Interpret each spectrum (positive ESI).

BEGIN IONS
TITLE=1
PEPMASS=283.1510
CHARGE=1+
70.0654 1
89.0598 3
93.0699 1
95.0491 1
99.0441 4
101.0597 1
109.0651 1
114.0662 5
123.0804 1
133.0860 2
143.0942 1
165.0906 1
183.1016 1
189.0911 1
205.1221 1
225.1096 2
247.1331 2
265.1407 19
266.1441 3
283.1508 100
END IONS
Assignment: C13H24NaO5+; most likely C13H24O5 as [M+Na]+. No structure assigned. This scan alone may not settle the call. Estimated probability 0.79. Retention time: 108 s.
Annotated peaks: 283.1508 = C13H24NaO5+ precursor | 265.1407 = C13H22NaO4+ | 225.1096 = C10H18NaO4+ | 205.1221 = C13H17O2+ | 183.1016 = C10H15O3+ | 165.0906 = C10H13O2+ | 133.0860 = C6H13O3+ | 123.0804 = C8H11O+ | 109.0651 = C7H9O+ | 101.0597 = C5H9O2+ | 99.0441 = C5H7O2+ | 95.0491 = C6H7O+ | 93.0699 = C7H9+ | 89.0598 = C4H9O2+

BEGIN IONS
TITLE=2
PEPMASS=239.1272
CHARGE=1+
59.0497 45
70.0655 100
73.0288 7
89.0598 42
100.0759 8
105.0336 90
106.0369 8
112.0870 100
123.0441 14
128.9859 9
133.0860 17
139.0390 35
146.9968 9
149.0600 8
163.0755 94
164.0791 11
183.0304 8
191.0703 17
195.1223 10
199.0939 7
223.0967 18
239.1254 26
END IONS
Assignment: Low-mass fragments fit 89.0598 C4H9O2+, 73.0288 C3H5O2+, 70.0655 C4H8N+, 59.0497 C3H7O+. No formula scored well. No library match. Retention time: 88 s.

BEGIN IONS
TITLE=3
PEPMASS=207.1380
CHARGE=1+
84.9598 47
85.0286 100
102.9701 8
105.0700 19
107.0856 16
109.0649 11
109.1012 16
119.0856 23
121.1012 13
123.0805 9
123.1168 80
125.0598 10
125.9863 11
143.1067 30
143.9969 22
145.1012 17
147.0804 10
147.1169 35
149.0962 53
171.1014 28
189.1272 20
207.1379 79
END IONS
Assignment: C13H19O2+; most likely C13H18O2 as [M+H]+. No structure assigned. Estimated probability 0.87. Retention time: 106 s.
Annotated peaks: 207.1379 = C13H19O2+ precursor | 189.1272 = C13H17O+ | 149.0962 = C10H13O+ | 147.1169 = C11H15+ | 147.0804 = C10H11O+ | 145.1012 = C11H13+ | 143.1067 = C8H15O2+ | 125.0598 = C7H9O2+ | 123.1168 = C9H15+ | 123.0805 = C8H11O+ | 121.1012 = C9H13+ | 119.0856 = C9H11+ | 109.1012 = C8H13+ | 109.0649 = C7H9O+ | 107.0856 = C8H11+ | 105.0700 = C8H9+ | 85.0286 = C4H5O2+

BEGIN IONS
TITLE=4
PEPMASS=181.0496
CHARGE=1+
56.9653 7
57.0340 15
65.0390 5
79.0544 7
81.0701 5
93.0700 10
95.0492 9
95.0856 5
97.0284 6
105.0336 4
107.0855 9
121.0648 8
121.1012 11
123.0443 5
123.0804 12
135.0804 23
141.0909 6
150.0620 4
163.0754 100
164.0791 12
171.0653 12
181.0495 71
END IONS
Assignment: Ion formula C9H9O4+; adduct and structure open. May be an in-source fragment. Some main peaks are unassigned, so the spectrum may be mixed. Retention time: 112 s.

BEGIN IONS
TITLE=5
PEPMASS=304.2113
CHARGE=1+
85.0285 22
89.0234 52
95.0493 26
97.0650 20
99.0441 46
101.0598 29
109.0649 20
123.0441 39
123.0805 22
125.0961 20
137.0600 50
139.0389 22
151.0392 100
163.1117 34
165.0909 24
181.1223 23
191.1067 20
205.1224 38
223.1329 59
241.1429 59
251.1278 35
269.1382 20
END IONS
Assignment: Tentative composition C15H30NO5+. This ion alone may not settle the call. Estimated probability 0.85. Retention time: 109 s.
Annotated peaks: 241.1429 = C13H21O4+ | 223.1329 = C13H19O3+ | 205.1224 = C13H17O2+ | 191.1067 = C12H15O2+ | 165.0909 = C10H13O2+ | 163.1117 = C11H15O+ | 151.0392 = C8H7O3+ | 139.0389 = C7H7O3+ | 137.0600 = C8H9O2+ | 125.0961 = C8H13O+ | 123.0805 = C8H11O+ | 123.0441 = C7H7O2+ | 109.0649 = C7H9O+ | 101.0598 = C5H9O2+ | 99.0441 = C5H7O2+ | 97.0650 = C6H9O+ | 95.0493 = C6H7O+ | 89.0234 = C3H5O3+ | 85.0285 = C4H5O2+

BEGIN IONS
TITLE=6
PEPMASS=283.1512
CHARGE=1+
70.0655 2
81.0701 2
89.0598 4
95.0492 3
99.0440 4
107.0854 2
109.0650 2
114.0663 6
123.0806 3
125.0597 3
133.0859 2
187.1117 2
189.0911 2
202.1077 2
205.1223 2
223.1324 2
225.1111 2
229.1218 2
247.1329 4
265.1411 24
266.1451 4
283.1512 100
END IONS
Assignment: C13H24NaO5+; most likely C13H24O5 as [M+Na]+. No structure assigned. This scan alone may not settle the call. Estimated probability 0.76. Retention time: 118 s.
Annotated peaks: 283.1512 = C13H24NaO5+ precursor | 265.1411 = C13H22NaO4+ | 223.1324 = C13H19O3+ | 205.1223 = C13H17O2+ | 187.1117 = C13H15O+ | 133.0859 = C6H13O3+ | 125.0597 = C7H9O2+ | 123.0806 = C8H11O+ | 109.0650 = C7H9O+ | 107.0854 = C8H11+ | 99.0440 = C5H7O2+ | 95.0492 = C6H7O+ | 89.0598 = C4H9O2+ | 81.0701 = C6H9+

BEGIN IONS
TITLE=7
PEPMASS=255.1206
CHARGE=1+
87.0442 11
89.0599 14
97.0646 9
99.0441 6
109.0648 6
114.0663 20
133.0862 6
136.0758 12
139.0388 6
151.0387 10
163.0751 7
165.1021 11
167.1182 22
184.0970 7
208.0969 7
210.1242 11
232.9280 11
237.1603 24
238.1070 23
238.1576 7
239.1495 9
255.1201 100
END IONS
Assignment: Ion formula C11H20NaO5+; adduct and structure open. This scan alone may not settle the call. Retention time: 90 s.

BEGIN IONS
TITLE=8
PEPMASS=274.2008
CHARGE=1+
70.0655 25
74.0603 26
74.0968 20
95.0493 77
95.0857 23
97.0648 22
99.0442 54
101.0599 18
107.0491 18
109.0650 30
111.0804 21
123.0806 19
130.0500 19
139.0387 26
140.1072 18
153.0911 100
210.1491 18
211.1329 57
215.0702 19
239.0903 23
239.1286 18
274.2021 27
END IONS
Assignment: Ion formula C14H28NO4+; adduct and structure open. This scan alone may not settle the call. Estimated probability 0.93. Retention time: 101 s.
Annotated peaks: 274.2021 = C14H28NO4+ precursor | 211.1329 = C12H19O3+ | 210.1491 = C12H20NO2+ | 139.0387 = C7H7O3+ | 123.0806 = C8H11O+ | 111.0804 = C7H11O+ | 109.0650 = C7H9O+ | 107.0491 = C7H7O+ | 101.0599 = C5H9O2+ | 99.0442 = C5H7O2+ | 97.0648 = C6H9O+ | 95.0857 = C7H11+ | 95.0493 = C6H7O+

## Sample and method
Source: Homo sapiens
Mass spectrometer: Q Exactive
This injection: extract: ethanol-water (9:1); time: day 2; method: C18 reverse phase, positive ESI, Q Exactive; material: oral cavity swab
MassIVE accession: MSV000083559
